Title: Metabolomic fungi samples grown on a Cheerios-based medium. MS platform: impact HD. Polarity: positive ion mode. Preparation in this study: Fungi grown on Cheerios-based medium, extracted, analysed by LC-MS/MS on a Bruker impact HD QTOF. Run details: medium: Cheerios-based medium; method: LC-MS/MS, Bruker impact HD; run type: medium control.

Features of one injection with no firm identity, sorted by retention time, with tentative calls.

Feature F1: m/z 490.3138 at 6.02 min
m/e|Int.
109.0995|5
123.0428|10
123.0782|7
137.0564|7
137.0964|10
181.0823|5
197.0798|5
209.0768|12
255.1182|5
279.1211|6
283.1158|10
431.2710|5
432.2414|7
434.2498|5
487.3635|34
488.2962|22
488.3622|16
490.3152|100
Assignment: Mass differences fit C4H8 to 434.2498. By mass alone: 137.0964 C9H13O+.

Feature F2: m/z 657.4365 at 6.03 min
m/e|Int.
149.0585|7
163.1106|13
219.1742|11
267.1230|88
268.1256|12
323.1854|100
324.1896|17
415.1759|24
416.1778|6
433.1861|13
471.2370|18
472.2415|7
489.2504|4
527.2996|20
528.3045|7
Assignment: [M+H]+ of C39H60O8; best candidate, uncertain: CC(C)(C)c1cc(CCC(=O)OCC(CO)(CO)COC(=O)CCc2cc(C(C)(C)C)c(O)c(C(C)(C)C)c2)cc(C(C)(C)C)c1O.
Annotated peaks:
  527.2996: C31H43O7+
  471.2370: C27H35O7+
  433.1861: C23H29O8+
  415.1759: C23H27O7+
  323.1854: C18H27O5+
  267.1230: C14H19O5+
  219.1742: C15H23O+
  163.1106: C11H15O+
  149.0585: C9H9O2+
Ranked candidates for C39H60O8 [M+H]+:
  CC(C)(C)c1cc(CCC(=O)OCC(CO)(CO)COC(=O)CCc2cc(C(C)(C)C)c(O)c(C(C)(C)C)c2)cc(C(C)(C)C)c1O 0.65
  CC(C)(C)c1cc(CCC(=O)OCC(C)(COC(=O)CCc2cc(C(C)(C)C)c(O)c(C(C)(C)C)c2)C(O)O)cc(C(C)(C)C)c1O 0.07
  something else 0.28

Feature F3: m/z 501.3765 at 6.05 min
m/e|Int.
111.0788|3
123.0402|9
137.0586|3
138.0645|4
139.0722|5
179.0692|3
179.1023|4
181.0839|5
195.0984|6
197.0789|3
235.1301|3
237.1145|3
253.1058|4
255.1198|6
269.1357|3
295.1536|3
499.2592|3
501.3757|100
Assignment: Unknown.

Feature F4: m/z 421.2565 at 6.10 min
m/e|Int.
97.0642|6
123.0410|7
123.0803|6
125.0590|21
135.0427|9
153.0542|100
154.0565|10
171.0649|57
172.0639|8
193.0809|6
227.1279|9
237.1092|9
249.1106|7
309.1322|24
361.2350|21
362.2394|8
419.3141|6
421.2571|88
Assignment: Tentative composition C22H38NaO6+.
Annotated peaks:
  421.2571: precursor
  361.2350: C20H34NaO4+ (C2H4O2 lost)
  227.1279: C12H19O4+
  171.0649: C8H11O4+
  153.0542: C8H9O3+
  135.0427: C8H7O2+
  125.0590: C7H9O2+
  123.0803: C8H11O+
  97.0642: C6H9O+

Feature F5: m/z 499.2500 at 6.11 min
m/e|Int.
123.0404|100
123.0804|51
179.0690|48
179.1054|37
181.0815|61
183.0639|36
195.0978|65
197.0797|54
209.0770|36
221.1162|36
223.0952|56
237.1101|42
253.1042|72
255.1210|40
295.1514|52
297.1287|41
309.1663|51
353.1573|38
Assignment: By mass alone: 123.0804 C8H11O+.

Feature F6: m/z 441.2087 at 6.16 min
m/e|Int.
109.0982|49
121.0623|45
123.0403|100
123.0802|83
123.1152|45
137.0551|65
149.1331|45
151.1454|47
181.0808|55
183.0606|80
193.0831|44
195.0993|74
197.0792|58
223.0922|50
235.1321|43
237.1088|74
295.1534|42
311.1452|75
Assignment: C20H34NaO9+; most likely C20H34O9 as [M+Na]+. No structure assigned. This scan alone may not settle the call.
Annotated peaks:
  311.1452: C14H24NaO6+
  295.1534: C16H23O5+
  235.1321: C14H19O3+
  223.0922: C10H16NaO4+
  193.0831: C9H14NaO3+
  123.0802: C8H11O+
  121.0623: C6H10NaO+

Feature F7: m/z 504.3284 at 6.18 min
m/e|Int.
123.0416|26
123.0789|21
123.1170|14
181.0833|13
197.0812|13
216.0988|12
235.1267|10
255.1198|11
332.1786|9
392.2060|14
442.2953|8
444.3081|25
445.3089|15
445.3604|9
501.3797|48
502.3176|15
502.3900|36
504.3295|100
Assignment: Tentative composition C27H47NNaO6+. This scan alone may not settle the call.

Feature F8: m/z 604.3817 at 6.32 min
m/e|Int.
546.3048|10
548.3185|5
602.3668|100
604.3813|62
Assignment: Ranked ion formulas (unconfirmed): C32H55NNaO8+ 0.30.

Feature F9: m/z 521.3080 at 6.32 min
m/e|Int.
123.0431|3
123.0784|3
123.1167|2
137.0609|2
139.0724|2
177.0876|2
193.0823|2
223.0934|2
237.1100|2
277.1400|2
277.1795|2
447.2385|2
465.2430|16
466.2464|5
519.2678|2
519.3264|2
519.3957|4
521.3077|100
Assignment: C27H46NaO8+; most likely C27H46O8 as [M+Na]+. No structure assigned. This scan alone may not settle the call.
Annotated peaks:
  521.3077: precursor
  465.2430: C23H38NaO8+ (C4H8 lost)
  277.1795: C17H25O3+
  277.1400: C14H22NaO4+
  223.0934: C10H16NaO4+
  193.0823: C9H14NaO3+
  177.0876: C9H14NaO2+
  139.0724: C6H12NaO2+
  123.1167: C9H15+
  123.0784: C6H12NaO+

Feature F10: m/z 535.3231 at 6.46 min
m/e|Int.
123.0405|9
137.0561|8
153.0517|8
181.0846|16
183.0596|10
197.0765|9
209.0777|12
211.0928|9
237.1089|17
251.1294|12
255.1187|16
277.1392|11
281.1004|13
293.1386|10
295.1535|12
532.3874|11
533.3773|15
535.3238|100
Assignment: Tentative composition C28H48NaO8+. This scan alone may not settle the call.
Annotated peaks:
  535.3238: precursor
  295.1535: C16H23O5+
  293.1386: C16H21O5+
  281.1004: C14H17O6+
  277.1392: C14H22NaO4+
  211.0928: C9H16NaO4+
  153.0517: C6H10NaO3+

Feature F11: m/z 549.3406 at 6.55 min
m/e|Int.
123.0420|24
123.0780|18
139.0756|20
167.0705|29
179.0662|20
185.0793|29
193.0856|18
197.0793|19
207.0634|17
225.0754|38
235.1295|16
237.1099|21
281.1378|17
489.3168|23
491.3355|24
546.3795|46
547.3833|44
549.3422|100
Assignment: Mass differences fit C2H4O2 to 489.3168. By mass alone: 167.0705 C9H11O3+, 139.0756 C8H11O2+.

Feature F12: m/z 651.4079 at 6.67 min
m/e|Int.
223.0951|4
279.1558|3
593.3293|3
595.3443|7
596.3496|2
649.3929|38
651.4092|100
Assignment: Ranked ion formulas (unconfirmed): C34H60NaO10+ 0.16. Mass differences fit C4H8 to 595.3443.

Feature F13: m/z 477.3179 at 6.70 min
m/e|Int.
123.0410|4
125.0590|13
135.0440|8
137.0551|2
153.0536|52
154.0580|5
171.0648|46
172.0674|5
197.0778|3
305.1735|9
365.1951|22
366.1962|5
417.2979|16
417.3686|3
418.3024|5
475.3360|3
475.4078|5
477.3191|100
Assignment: C26H46NaO6+; most likely C26H46O6 as [M+Na]+. No structure assigned.
Annotated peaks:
  477.3191: precursor
  171.0648: C8H11O4+
  153.0536: C8H9O3+
  135.0440: C8H7O2+
  125.0590: C7H9O2+
Ranked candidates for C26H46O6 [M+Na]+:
  CCCCC(CC)COC(=O)C1CCC(OC(C)=O)CC1C(=O)OCC(CC)CCCC (in silico) 0.06
  CCCCC(CC)COC(=O)C1CC(OC(C)=O)CC(C(=O)OCC(CC)CCCC)C1 (in silico) 0.04
  something else 0.90

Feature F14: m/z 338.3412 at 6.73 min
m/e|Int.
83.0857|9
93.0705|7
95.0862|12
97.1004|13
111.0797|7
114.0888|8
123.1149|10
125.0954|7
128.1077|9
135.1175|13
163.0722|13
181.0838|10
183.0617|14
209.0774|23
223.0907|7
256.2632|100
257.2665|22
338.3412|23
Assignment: C22H44NO+; most likely C22H43NO as [M+H]+. No structure assigned. This scan alone may not settle the call.
Annotated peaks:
  338.3412: precursor
  256.2632: C16H34NO+ (C6H10 lost)
  125.0954: C8H13O+
  111.0797: C7H11O+
  97.1004: C7H13+
  95.0862: C7H11+
  93.0705: C7H9+
  83.0857: C6H11+

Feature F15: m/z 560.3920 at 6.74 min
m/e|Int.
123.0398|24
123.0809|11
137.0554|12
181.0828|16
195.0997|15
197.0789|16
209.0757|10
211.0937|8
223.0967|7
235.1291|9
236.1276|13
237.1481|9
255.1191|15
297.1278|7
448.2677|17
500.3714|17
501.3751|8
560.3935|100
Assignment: Tentative composition C31H55NNaO6+. This scan alone may not settle the call.
Annotated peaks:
  560.3935: precursor
  448.2677: C23H39NNaO6+
  237.1481: C14H21O3+
  236.1276: C13H18NO3+
  235.1291: C12H20NaO3+
  223.0967: C12H15O4+
  211.0937: C9H16NaO4+
  123.0809: C8H11O+

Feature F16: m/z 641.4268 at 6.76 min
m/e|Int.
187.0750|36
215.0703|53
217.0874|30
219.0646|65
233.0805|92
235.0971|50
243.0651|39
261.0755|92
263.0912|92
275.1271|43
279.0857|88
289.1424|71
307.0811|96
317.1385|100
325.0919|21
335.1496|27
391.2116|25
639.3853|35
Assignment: Tentative composition C35H61O10+. Another ion of the same compound would help confirm this.
Annotated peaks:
  335.1496: C18H23O6+
  325.0919: C15H17O8+
  317.1385: C18H21O5+
  307.0811: C15H15O7+
  289.1424: C17H21O4+
  279.0857: C14H15O6+
  275.1271: C16H19O4+
  263.0912: C14H15O5+
  261.0755: C14H13O5+
  243.0651: C14H11O4+
  233.0805: C13H13O4+
  219.0646: C12H11O4+
  215.0703: C13H11O3+
  187.0750: C12H11O2+

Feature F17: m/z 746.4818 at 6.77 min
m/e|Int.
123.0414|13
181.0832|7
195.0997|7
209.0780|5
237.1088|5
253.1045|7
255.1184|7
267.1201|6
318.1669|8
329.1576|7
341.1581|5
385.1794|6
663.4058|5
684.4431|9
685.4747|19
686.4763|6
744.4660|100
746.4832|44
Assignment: Ranked ion formulas (unconfirmed): C40H69NNaO10+ 0.10.

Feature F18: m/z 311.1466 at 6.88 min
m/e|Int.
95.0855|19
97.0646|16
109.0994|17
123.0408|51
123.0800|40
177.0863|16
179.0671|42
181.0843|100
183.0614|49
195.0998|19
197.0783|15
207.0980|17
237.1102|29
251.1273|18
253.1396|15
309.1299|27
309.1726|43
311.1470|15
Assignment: C14H24NaO6+; most likely C14H24O6 as [M+Na]+. No structure assigned. This scan alone may not settle the call.
Annotated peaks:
  311.1470: precursor
  253.1396: C12H22NaO4+ (C2H2O2 lost)
  251.1273: C14H19O4+ (H5NaO2 lost)
  207.0980: C10H16NaO3+
  183.0614: C7H12NaO4+
  179.0671: C8H12NaO3+
  123.0800: C8H11O+
  97.0646: C6H9O+
  95.0855: C7H11+

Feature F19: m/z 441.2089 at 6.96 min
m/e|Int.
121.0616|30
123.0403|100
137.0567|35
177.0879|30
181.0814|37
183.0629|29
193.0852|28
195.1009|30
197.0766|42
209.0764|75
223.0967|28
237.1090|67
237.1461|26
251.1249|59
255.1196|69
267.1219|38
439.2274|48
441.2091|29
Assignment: C20H34NaO9+; most likely C20H34O9 as [M+Na]+. No structure assigned. This scan alone may not settle the call.
Annotated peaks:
  441.2091: precursor
  267.1219: C14H19O5+
  251.1249: C12H20NaO4+
  237.1461: C12H22NaO3+
  223.0967: C12H15O4+
  193.0852: C11H13O3+
  183.0629: C7H12NaO4+
  177.0879: C9H14NaO2+
  121.0616: C6H10NaO+

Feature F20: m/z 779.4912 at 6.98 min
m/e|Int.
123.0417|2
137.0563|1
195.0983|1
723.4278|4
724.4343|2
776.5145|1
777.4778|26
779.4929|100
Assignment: Tentative composition C43H71O12+. Another ion of the same compound would help confirm this.

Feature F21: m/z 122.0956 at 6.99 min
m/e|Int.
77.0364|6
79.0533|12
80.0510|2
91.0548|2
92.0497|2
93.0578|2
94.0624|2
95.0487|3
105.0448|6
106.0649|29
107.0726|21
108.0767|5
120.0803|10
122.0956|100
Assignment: C8H12N+; most likely C8H11N as [M+H]+. No structure assigned.
Annotated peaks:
  122.0956: precursor
  107.0726: C7H9N+•
  106.0649: C7H8N+ (CH4 lost)
  92.0497: C6H6N+ (C2H6 lost)
  91.0548: C7H7+ (CH5N lost)
  79.0533: C6H7+ (C2H5N lost)
Ranked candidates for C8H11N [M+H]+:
  2,4,6-Trimethylpyridine, Cc1cc(C)nc(C)c1 0.21
  3,5-Xylidine, Cc1cc(C)cc(N)c1 0.04
  2,3-Xylidine, Cc1cccc(N)c1C 0.03
  2,4-Dimethylaniline, Cc1ccc(N)c(C)c1 0.03
  something else 0.69

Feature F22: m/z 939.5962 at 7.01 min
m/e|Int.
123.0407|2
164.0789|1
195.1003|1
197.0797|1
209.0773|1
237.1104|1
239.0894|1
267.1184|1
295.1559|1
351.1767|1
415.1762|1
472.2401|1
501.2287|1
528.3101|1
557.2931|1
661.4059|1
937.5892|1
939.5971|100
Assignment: [M+Na]+ of C56H84O10; best candidate, uncertain: CC(C)(C)c1cc(CCC(=O)OCC(CO)(COC(=O)CCc2cc(C(C)(C)C)c(O)c(C(C)(C)C)c2)COC(=O)CCc2cc(C(C)(C)C)c(O)c(C(C)(C)C)c2)cc(C(C)(C)C)c1O. Another ion of the same compound would help confirm this.
Annotated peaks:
  939.5971: precursor
  351.1767: C17H28NaO6+
  267.1184: C12H20NaO5+

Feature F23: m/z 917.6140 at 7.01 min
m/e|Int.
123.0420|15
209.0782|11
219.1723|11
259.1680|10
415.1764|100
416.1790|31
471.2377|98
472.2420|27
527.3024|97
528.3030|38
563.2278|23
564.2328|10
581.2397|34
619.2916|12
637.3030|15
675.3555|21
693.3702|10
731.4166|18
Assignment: Tentative composition C56H85O10+. This scan alone may not settle the call.

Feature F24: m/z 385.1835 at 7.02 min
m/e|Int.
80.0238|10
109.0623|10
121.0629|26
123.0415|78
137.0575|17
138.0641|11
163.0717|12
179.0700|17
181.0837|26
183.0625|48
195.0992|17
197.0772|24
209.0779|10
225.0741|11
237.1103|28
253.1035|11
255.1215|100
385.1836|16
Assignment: Tentative composition C17H30NaO8+.
Annotated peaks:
  385.1836: precursor
  253.1035: C11H18NaO5+
  183.0625: C7H12NaO4+
  179.0700: C10H11O3+
  163.0717: C8H12NaO2+
  121.0629: C6H10NaO+
  109.0623: C5H10NaO+

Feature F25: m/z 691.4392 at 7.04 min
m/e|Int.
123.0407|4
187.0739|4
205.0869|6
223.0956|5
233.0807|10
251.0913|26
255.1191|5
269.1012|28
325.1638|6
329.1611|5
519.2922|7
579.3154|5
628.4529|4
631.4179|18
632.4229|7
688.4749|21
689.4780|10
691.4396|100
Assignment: C37H64NaO10+; most likely C37H64O10 as [M+Na]+. No structure assigned.
Annotated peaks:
  691.4396: precursor
  519.2922: C27H44NaO8+
  325.1638: C17H25O6+
  269.1012: C13H17O6+
  251.0913: C13H15O5+
  233.0807: C13H13O4+
  223.0956: C12H15O4+
  187.0739: C12H11O2+
